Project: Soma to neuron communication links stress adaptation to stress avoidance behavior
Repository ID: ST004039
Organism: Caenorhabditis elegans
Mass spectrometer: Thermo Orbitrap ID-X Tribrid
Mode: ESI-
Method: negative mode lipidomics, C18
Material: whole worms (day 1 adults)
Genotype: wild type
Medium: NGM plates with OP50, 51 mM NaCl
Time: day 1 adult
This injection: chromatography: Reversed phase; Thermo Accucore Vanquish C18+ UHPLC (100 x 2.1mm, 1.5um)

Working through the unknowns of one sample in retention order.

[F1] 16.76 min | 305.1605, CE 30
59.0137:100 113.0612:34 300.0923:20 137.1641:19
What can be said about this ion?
Ion formula probably C14H25O7-. The spectrum may be mixed.
Fragment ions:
m/z 113.0612 C6H9O2-
m/z 59.0137 C2H3O2-

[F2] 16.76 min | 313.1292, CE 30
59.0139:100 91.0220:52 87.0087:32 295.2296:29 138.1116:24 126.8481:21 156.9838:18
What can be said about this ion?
Ion formula probably C15H21O7-. Another ion of the same compound would help confirm this. The spectrum may be mixed.

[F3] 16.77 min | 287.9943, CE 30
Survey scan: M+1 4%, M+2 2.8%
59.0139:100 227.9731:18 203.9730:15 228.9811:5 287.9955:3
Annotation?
Neutral losses: C2H4O2 to 227.9731. Formula candidates: C6H11NO8PS- (score 0.90, explains 95%). If right, neutral C6H12NO8PS, [M-H]-. If C6H11NO8PS-: main product ions: 227.9731 C4H7NO6PS-, 203.9730 C2H7NO6PS-, 59.0139 C2H3O2-. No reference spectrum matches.

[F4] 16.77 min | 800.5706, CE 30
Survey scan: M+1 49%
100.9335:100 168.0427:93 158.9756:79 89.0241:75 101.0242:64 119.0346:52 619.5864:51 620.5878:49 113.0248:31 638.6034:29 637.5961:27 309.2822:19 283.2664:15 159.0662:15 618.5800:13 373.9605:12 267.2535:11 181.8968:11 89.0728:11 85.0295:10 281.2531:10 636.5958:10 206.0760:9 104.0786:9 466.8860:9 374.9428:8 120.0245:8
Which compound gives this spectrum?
No confident formula. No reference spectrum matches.

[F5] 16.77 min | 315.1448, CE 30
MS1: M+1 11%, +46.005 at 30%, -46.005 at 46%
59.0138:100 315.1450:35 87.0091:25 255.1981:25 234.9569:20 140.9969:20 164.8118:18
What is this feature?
Ion formula C15H23O7-; adduct and structure open. This scan alone may not settle the call.
Fragment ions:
m/z 315.1450 precursor
m/z 87.0091 C3H3O3-
m/z 59.0138 C2H3O2-

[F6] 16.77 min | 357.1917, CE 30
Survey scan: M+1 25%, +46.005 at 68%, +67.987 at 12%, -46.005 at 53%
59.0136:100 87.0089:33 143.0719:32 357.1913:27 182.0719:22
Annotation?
Ion formula probably C18H29O7-.
Fragment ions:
m/z 357.1913 precursor
m/z 143.0719 C7H11O3-
m/z 87.0089 C3H3O3-
m/z 59.0136 C2H3O2-

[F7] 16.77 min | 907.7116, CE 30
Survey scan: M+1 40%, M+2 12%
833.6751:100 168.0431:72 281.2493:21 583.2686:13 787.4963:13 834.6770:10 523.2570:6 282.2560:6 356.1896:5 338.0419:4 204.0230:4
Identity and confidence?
C49H100N2O10P-; most likely C47H97N2O8P as [M+CH3COO]-. No structure assigned.
Fragment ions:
m/z 833.6751 C46H94N2O8P-
m/z 281.2493 C18H33O2-
m/z 168.0431 C4H11NO4P-

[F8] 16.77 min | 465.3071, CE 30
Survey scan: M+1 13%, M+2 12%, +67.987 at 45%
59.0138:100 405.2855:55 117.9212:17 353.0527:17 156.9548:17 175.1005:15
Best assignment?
Neutral losses: C2H4O2 to 405.2855. Formula candidates: C23H45O9- (score 0.23, explains 52%). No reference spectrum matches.

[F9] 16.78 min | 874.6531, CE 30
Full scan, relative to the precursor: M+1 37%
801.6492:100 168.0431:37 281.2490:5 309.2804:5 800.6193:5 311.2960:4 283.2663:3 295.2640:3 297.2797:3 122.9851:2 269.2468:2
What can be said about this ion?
Ion formula C48H93NO10P-; adduct and structure open.

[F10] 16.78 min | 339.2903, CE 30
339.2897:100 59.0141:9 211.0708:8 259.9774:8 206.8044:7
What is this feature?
Ion formula probably C21H39O3-. The spectrum may be mixed.

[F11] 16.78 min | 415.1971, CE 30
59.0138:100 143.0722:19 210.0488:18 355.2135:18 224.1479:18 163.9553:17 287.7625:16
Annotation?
Ion formula C20H31O9-; adduct and structure open. This scan alone may not settle the call. The spectrum may be mixed.
Fragment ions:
m/z 143.0722 C7H11O3-
m/z 59.0138 C2H3O2-

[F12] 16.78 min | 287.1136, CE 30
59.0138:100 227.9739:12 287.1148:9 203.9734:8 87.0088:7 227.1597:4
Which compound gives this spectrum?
Ion formula probably C13H19O7-. The spectrum may be mixed.
Fragment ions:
m/z 287.1148 precursor
m/z 87.0088 C3H3O3-
m/z 59.0138 C2H3O2-

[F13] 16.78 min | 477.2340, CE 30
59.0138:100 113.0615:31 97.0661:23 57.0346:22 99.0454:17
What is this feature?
Ion formula probably C22H37O11-. The spectrum may be mixed.
Fragment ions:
m/z 113.0615 C6H9O2-
m/z 99.0454 C5H7O2-
m/z 97.0661 C6H9O-
m/z 59.0138 C2H3O2-
m/z 57.0346 C3H5O-

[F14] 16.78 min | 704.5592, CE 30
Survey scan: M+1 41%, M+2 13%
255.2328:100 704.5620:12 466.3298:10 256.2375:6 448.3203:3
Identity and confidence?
C39H79NO7P-; most likely C39H80NO7P as [M-H]-. No structure assigned. Likely class: Glycerophospholipids. This scan alone may not settle the call.
Fragment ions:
m/z 704.5620 precursor
m/z 466.3298 C23H49NO6P-
m/z 255.2328 C16H31O2-

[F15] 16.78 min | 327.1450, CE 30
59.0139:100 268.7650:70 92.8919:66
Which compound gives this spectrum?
Ion formula probably C16H23O7-. This scan alone may not settle the call. The spectrum may be mixed.

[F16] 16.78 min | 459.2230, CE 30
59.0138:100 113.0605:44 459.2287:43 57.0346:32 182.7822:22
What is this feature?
Ion formula probably C22H35O10-. Another ion of the same compound would help confirm this. The spectrum may be mixed.
Fragment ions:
m/z 459.2287 precursor
m/z 113.0605 C6H9O2-
m/z 59.0138 C2H3O2-
m/z 57.0346 C3H5O-
